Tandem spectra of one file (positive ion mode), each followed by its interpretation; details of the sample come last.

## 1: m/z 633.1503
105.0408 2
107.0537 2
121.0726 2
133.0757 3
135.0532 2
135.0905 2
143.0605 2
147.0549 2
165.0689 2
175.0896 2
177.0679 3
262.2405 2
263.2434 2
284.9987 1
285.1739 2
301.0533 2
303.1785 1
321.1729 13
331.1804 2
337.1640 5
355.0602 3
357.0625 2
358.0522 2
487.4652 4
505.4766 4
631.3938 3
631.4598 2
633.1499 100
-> Low-mass fragments fit 147.0549 C8H7N2O+, 143.0605 C9H7N2+, 133.0757 C8H9N2+. It comes off at 8.5 min.

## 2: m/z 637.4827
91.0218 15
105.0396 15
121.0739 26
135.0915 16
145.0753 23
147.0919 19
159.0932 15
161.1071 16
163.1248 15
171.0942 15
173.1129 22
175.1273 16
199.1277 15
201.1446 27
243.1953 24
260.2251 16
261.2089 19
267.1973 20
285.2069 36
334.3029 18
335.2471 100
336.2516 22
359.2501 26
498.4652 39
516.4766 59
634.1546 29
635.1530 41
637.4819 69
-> Low-mass fragments fit 161.1071 C10H13N2+, 147.0919 C9H11N2+, 135.0915 C8H11N2+. It comes off at 8.6 min.

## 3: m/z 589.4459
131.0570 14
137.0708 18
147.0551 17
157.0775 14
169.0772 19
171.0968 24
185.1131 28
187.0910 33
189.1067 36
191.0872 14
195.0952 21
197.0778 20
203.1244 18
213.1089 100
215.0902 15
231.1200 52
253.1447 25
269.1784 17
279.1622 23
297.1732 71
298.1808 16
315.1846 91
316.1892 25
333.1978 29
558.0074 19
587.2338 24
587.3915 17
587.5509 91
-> Low-mass fragments fit 137.0708 C7H9N2O+. It comes off at 8.7 min.

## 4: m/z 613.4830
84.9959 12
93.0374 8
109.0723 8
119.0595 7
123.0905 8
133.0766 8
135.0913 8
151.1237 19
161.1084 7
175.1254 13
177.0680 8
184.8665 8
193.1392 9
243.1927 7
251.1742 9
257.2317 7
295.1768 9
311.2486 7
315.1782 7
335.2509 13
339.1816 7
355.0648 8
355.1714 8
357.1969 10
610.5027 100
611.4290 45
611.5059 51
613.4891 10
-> Low-mass fragments fit 135.0913 C8H11N2+, 133.0766 C8H9N2+. It comes off at 8.8 min.

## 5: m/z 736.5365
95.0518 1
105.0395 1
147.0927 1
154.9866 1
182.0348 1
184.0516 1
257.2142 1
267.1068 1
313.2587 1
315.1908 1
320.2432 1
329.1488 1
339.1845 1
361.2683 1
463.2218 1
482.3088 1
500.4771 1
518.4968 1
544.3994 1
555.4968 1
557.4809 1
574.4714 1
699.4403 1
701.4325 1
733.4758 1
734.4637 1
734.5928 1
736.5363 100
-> Best ion formula, uncertain: C40H75NNaO9+. Another ion of the same compound would help confirm this. It comes off at 9.0 min.

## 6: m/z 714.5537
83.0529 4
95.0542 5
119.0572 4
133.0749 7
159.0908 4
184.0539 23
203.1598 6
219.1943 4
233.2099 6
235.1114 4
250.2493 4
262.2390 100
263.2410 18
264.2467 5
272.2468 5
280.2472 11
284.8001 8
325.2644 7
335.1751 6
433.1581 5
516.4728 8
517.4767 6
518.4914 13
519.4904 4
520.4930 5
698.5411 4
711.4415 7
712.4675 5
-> Best ion formula, uncertain: C40H76NO9+. A better scan would help confirm this. It comes off at 9.1 min.

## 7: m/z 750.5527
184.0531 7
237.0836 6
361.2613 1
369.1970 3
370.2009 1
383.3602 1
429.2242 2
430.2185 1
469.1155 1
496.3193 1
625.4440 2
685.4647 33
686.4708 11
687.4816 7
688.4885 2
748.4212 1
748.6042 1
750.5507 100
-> Best ion formula, uncertain: C41H77NNaO9+. Another ion of the same compound would help confirm this. It comes off at 9.2 min.

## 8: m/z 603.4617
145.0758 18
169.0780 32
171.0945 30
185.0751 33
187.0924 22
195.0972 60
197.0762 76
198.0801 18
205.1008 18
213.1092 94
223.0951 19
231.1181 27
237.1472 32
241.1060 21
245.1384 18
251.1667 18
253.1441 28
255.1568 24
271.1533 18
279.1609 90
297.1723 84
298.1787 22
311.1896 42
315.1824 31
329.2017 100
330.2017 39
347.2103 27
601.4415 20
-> Low-mass fragments fit 145.0758 C9H9N2+. It comes off at 9.3 min.

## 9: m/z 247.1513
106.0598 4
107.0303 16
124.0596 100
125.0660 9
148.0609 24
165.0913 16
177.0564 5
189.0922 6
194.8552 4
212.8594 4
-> No annotation. It comes off at 9.5 min.

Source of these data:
Species: Sarcophyton trocheliophorum
Instrument: maXis
Setting: Short Drop-Off, outer slope
Latitude and longitude as deposited: 7.26 N, 134.52 E
Material: soft coral crude extract
Extract: dichloromethane-methanol (1:1)
Method: C18 reverse phase, ESI positive, maXis
Data set: Sarcophyton coral samples from Palau
Accession: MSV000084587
